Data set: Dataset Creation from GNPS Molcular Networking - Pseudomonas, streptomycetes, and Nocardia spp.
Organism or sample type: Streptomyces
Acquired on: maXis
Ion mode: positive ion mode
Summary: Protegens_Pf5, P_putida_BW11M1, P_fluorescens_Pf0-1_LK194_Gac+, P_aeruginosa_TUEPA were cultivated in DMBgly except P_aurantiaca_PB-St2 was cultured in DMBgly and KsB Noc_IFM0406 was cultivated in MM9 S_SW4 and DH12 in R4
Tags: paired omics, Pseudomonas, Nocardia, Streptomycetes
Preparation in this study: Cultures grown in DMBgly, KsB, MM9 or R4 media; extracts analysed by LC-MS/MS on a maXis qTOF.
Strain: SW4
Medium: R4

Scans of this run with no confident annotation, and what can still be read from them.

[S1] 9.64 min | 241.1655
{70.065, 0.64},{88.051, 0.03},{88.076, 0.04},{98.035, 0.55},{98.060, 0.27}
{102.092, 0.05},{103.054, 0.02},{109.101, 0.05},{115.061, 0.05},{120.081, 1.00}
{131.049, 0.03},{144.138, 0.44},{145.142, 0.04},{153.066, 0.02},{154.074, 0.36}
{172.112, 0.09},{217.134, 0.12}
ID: Small ions: 144.138 C8H18NO+, 120.081 C8H10N+, 98.060 C5H8NO+, 98.035 C3H4N3O+, 70.065 C4H8N+. Possible markers: 120.081 (phenylalanine immonium), 70.065 (proline immonium). Tentative formulas, best first: C11H21N4O2+ (score 0.43, explains 86%).

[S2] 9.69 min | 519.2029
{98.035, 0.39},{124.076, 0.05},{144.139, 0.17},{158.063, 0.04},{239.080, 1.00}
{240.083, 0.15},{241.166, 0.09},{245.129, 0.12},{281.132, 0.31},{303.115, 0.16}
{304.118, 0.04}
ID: Small ions: 144.139 C8H18NO+, 124.076 C7H10NO+, 98.035 C3H4N3O+.

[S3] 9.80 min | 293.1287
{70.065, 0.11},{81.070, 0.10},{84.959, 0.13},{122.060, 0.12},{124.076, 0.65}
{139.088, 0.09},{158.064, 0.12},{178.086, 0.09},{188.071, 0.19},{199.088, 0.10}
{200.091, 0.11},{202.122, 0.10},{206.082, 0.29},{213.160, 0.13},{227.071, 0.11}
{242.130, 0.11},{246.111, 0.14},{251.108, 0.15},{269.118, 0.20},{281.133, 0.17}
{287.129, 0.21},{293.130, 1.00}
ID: Small ions: 124.076 C7H10NO+, 122.060 C7H8NO+, 81.070 C6H9+, 70.065 C4H8N+. Possible markers: 70.065 (proline immonium).

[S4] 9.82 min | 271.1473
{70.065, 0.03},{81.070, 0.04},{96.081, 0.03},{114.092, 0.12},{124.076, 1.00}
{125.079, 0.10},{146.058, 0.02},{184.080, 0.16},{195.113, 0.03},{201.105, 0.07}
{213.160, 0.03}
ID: Tentative formulas, best first: C13H23N2O2S+ (score 0.62, explains 73%). If right, neutral C13H22N2O2S, [M+H]+. Under C13H23N2O2S+: assigned ions: 201.105 C9H17N2OS+, 184.080 C9H14NOS+, 124.076 C7H10NO+, 114.092 C6H12NO+.

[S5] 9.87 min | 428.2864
{109.076, 0.08} (C6H9N2+),{109.102, 0.18} (C8H13+),{124.076, 0.10} (C7H10NO+),{150.102, 0.08} (C8H12N3+),{168.113, 0.34} (C8H14N3O+)
{193.109, 0.12} (C9H13N4O+),{194.093, 0.18} (C9H12N3O2+),{211.119, 0.97} (C9H15N4O2+),{212.123, 0.11},{213.160, 0.33} (C11H21N2O2+)
{214.164, 0.08},{225.135, 0.58} (C10H17N4O2+),{235.120, 0.11} (C11H15N4O2+ loss of C9H23NO3),{252.146, 0.26} (C11H18N5O2+ loss of C9H20O3),{253.130, 1.00} (C11H17N4O3+ loss of C9H21NO2)
{254.133, 0.13},{270.157, 0.33} (C11H20N5O3+ loss of C9H18O2),{303.115, 0.44},{304.118, 0.10},{351.239, 0.09} (C18H31N4O3+ loss of C2H7NO2)
{396.261, 0.88} (C19H34N5O4+ loss of CH4O),{397.264, 0.23}
ID: Likely formula C20H37N5O5 ([M+H]+, ion C20H38N5O5+).

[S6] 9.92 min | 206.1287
{84.960, 0.02},{110.035, 0.02} (C4H4N3O+ loss of C7H12),{130.066, 0.01} (C9H8N+ loss of C2H8N2O),{149.059, 0.11} (C7H7N3O+•),{150.063, 0.01}
{162.066, 0.01} (C8H8N3O+ loss of C3H8),{163.074, 0.01},{164.082, 0.01} (C8H10N3O+ loss of C3H6),{190.098, 0.01} (C10H12N3O+ loss of CH4),{190.123, 0.01}
{206.129, 1.00} (precursor)
ID: Likely formula C11H15N3O ([M+H]+, ion C11H16N3O+).

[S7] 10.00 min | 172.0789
{68.049, 0.04},{79.054, 0.02},{81.070, 0.04},{82.065, 0.06} (C5H8N+ loss of C3H6OS),{83.073, 0.04}
{88.014, 0.02},{96.045, 0.10} (C5H6NO+ loss of C3H8S),{96.081, 0.21} (C6H10N+ loss of C2H4OS),{124.076, 1.00} (C7H10NO+ loss of CH4S),{125.081, 0.12}
{130.068, 0.05} (C6H12NS+ loss of C2H2O),{172.079, 0.22} (precursor)
ID: Likely formula C8H13NOS ([M+H]+, ion C8H14NOS+).

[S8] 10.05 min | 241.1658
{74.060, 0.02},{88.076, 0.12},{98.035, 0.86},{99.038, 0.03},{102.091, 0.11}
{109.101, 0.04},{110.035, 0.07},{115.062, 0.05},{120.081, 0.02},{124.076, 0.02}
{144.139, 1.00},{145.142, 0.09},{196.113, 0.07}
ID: Tentative formulas, best first: C11H21N4O2+ (score 0.76, explains 79%). Under C11H21N4O2+: assigned ions: 144.139 C8H18NO+, 110.035 C4H4N3O+, 102.091 C5H12NO+, 98.035 C3H4N3O+, 88.076 C4H10NO+.

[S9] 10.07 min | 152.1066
{67.054, 0.07} (C5H7+ loss of C4H7NO),{68.983, 0.05},{70.065, 0.05} (C4H8N+ loss of C5H6O),{79.054, 0.09} (C6H7+ loss of C3H7NO),{81.070, 0.04} (C6H9+ loss of C3H5NO)
{82.014, 0.05},{82.065, 0.13} (C5H8N+ loss of C4H6O),{86.992, 0.06},{91.054, 0.06} (C7H7+ loss of C2H7NO),{93.057, 0.04}
{96.081, 0.09} (C6H10N+ loss of C3H4O),{97.040, 0.12},{108.081, 0.06} (C7H10N+ loss of C2H4O),{110.060, 0.08} (C6H8NO+ loss of C3H6),{120.044, 0.20}
{124.076, 0.07} (C7H10NO+ loss of C2H4),{124.112, 0.21} (C8H14N+ loss of CO),{134.097, 0.21} (C9H12N+ loss of H2O),{137.048, 0.41},{137.084, 0.13} (C8H11NO+•)
{138.051, 0.04},{152.107, 1.00} (precursor)
ID: Likely formula C9H13NO ([M+H]+, ion C9H14NO+).

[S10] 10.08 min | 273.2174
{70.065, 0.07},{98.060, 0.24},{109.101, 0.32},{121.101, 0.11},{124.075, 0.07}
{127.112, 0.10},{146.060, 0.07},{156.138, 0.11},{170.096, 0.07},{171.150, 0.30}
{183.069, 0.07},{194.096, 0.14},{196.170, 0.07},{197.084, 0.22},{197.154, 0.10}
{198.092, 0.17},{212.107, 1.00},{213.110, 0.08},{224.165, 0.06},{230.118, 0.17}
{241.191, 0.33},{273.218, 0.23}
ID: Precursor loses CH4O to 241.191. Small ions: 171.150 C9H19N2O+, 156.138 C9H18NO+, 127.112 C8H15O+, 121.101 C9H13+, 109.101 C8H13+, 98.060 C5H8NO+, 70.065 C4H8N+.

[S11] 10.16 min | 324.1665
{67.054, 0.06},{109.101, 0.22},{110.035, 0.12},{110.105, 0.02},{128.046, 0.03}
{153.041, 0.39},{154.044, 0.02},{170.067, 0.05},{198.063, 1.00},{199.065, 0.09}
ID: Tentative formulas, best first: C14H22N5O4+ (score 0.73, explains 86%). If right, neutral C14H21N5O4, [M+H]+. Under C14H22N5O4+: assigned ions: 198.063 C6H8N5O3+, 170.067 C5H8N5O2+, 153.041 C5H5N4O2+, 110.035 C4H4N3O+, 109.101 C8H13+, 67.054 C5H7+.

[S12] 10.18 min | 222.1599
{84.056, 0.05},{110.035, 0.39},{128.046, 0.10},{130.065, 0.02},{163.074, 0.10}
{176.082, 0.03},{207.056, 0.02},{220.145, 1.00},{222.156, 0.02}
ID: Likely formula C12H19N3O ([M+H]+, ion C12H20N3O+).

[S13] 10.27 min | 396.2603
{109.076, 0.08} (C6H9N2+),{151.087, 0.03},{168.113, 0.74} (C8H14N3O+),{169.117, 0.07},{193.109, 0.03}
{194.093, 0.07} (C9H12N3O2+),{198.124, 0.03},{210.135, 0.06} (C9H16N5O+ loss of C10H18O3),{211.119, 0.61} (C9H15N4O2+ loss of C10H19NO2),{212.122, 0.07}
{221.104, 0.10} (C10H13N4O2+ loss of C9H21NO2),{236.104, 0.03},{238.130, 0.04},{253.130, 1.00} (C11H17N4O3+ loss of C8H17NO),{254.133, 0.14}
ID: Tentative composition C19H34N5O4+.

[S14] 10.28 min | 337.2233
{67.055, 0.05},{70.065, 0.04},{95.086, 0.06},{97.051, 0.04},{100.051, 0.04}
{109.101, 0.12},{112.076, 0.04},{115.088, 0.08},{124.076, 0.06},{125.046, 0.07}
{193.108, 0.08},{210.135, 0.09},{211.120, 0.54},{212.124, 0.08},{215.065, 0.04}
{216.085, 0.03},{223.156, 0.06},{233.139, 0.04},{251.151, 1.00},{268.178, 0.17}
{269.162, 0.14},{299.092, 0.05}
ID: Precursor loses C5H8 to 269.162. Tentative formulas, best first: C17H29N4O3+ (score 0.51, explains 83%). If right, neutral C17H28N4O3, [M+H]+. Under C17H29N4O3+: fragments: 269.162 C12H21N4O3+, 251.151 C12H19N4O2+, 233.139 C12H17N4O+, 223.156 C11H19N4O+, 211.120 C9H15N4O2+, 193.108 C9H13N4O+, 125.046 C4H5N4O+, 124.076 C7H10NO+, 115.088 C5H11N2O+, 109.101 C8H13+, 95.086 C7H11+, 70.065 C4H8N+, 67.055 C5H7+.

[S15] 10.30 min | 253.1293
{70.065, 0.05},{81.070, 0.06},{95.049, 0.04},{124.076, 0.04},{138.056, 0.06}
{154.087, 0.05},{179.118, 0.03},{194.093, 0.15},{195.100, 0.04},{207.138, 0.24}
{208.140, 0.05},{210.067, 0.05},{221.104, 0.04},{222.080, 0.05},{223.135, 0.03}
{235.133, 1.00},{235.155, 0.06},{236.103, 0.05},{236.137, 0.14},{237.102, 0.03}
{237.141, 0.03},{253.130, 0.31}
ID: Small ions: 154.087 C8H12NO2+, 81.070 C6H9+, 70.065 C4H8N+.
